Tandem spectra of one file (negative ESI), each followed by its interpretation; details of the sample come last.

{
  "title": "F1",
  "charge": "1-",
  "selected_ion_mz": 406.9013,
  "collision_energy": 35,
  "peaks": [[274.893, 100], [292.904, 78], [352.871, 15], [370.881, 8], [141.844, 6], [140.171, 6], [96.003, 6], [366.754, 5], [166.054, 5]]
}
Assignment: Reads as inorganic or metal-containing ion. (p = 0.80). It comes off at 21.7 min.

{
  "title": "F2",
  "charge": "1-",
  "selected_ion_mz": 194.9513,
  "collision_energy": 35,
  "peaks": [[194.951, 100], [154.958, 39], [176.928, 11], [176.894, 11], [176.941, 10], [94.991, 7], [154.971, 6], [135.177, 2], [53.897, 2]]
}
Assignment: Reads as inorganic or metal-containing ion. (p = 0.80). It comes off at 20.8 min.

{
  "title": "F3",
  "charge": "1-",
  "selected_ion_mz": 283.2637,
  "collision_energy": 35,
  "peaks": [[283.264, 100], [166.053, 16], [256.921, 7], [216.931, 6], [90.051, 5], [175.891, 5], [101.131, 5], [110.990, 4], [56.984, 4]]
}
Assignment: Ion formula probably C18H35O2-. It comes off at 21.4 min.

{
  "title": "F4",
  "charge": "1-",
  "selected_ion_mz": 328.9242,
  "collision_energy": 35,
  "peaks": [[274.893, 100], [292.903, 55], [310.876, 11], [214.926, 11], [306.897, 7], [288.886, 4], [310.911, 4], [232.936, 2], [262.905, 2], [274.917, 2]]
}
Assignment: Reads as inorganic or metal-containing ion. (p = 0.80). It comes off at 21.2 min.

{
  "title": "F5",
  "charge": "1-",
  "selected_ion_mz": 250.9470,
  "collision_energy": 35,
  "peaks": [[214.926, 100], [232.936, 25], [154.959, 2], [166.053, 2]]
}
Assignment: Reads as inorganic or metal-containing ion. (p = 0.80). It comes off at 21.5 min.

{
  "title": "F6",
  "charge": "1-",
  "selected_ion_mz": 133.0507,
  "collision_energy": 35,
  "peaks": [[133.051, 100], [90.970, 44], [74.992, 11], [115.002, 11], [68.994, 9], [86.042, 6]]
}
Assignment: Ion formula C5H9O4-; adduct and structure open. A better scan would help confirm this. It comes off at 21.6 min.

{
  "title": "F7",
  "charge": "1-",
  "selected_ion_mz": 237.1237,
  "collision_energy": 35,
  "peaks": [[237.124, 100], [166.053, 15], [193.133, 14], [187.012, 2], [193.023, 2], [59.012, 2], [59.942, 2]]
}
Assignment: Ion formula probably C12H17N2O3-. A better scan would help confirm this. It comes off at 21.5 min.

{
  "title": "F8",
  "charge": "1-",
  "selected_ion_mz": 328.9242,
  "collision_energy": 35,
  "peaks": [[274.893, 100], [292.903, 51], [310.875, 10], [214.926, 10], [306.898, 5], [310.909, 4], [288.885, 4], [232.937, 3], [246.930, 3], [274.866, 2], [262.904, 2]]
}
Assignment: Reads as inorganic or metal-containing ion. (p = 0.80). It comes off at 21.6 min.

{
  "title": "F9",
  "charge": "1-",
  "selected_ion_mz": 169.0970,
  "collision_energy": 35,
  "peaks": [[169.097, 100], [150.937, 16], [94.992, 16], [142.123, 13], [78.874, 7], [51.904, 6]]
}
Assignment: Ion formula probably C8H13N2O2-. A better scan would help confirm this. It comes off at 20.8 min.

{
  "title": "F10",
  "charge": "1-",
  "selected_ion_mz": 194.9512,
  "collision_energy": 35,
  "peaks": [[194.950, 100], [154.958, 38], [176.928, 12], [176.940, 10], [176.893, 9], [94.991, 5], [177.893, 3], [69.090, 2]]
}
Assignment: Reads as inorganic or metal-containing ion. (p = 0.80). It comes off at 21.2 min.

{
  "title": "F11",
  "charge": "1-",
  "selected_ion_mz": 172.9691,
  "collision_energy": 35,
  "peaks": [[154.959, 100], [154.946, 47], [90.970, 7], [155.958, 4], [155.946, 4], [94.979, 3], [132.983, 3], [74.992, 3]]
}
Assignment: Reads as inorganic or metal-containing ion. (p = 0.80). It comes off at 21.4 min.

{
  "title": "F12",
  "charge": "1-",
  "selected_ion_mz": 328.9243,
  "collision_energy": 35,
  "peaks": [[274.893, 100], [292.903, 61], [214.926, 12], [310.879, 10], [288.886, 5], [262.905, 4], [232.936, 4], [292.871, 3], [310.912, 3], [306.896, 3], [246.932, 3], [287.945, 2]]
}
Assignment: Reads as inorganic or metal-containing ion. (p = 0.80). It comes off at 20.8 min.

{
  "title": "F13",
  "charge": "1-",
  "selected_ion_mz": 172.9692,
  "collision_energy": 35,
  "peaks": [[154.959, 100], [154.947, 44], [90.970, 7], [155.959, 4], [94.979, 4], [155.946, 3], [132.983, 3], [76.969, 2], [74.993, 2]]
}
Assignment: Reads as inorganic or metal-containing ion. (p = 0.80). It comes off at 21.0 min.

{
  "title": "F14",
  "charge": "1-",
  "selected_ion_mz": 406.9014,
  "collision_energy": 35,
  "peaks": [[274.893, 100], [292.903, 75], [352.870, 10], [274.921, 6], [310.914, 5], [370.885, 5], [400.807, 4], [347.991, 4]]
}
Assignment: Reads as inorganic or metal-containing ion. (p = 0.80). It comes off at 20.9 min.

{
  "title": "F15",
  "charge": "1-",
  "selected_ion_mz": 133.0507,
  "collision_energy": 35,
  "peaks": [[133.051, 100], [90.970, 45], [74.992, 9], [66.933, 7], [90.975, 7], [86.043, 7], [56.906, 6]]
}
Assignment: Ion formula probably C5H9O4-. A better scan would help confirm this. It comes off at 21.1 min.

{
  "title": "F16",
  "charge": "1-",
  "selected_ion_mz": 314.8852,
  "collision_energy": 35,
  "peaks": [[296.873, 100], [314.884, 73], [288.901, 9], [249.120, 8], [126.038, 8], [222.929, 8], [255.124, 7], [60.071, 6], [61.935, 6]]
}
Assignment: Reads as inorganic or metal-containing ion. (p = 0.65). It comes off at 20.9 min.

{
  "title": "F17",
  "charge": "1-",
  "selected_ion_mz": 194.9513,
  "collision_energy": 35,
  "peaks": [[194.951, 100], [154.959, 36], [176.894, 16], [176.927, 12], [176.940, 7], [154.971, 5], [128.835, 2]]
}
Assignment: Reads as inorganic or metal-containing ion. (p = 0.80). It comes off at 21.6 min.

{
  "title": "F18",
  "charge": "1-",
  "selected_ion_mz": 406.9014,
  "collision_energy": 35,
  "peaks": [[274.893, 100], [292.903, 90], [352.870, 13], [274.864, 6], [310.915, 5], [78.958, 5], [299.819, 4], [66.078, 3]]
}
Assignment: Reads as inorganic or metal-containing ion. (p = 0.80). It comes off at 21.3 min.

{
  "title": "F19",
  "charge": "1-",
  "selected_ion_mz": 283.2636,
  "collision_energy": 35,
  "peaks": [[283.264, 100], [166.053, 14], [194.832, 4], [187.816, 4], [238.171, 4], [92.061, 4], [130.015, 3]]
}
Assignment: Ion formula probably C18H35O2-. It comes off at 21.0 min.

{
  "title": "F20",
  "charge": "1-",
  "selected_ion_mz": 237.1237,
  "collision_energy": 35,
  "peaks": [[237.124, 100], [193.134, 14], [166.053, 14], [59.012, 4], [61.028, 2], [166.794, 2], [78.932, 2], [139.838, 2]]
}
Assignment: Ion formula probably C12H17N2O3-. A better scan would help confirm this. It comes off at 21.1 min.

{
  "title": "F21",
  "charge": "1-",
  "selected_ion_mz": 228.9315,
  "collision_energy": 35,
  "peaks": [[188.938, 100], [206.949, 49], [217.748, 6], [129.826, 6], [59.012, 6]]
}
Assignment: Reads as inorganic or metal-containing ion. (p = 0.65). It comes off at 21.0 min.

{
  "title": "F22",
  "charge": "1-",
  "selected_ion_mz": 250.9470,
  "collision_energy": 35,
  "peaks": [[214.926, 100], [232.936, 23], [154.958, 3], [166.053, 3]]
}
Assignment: Reads as inorganic or metal-containing ion. (p = 0.80). It comes off at 21.1 min.

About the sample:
Species: Mus musculus
MS platform: Thermo Q Exactive Orbitrap
Sample metadata: genotype: wild type dam; treatment: 13C-glucose infusion of dam for 3 hours; time: embryonic day 15; health: normal pregnancy (euglycemic); material: fetal brain
Title: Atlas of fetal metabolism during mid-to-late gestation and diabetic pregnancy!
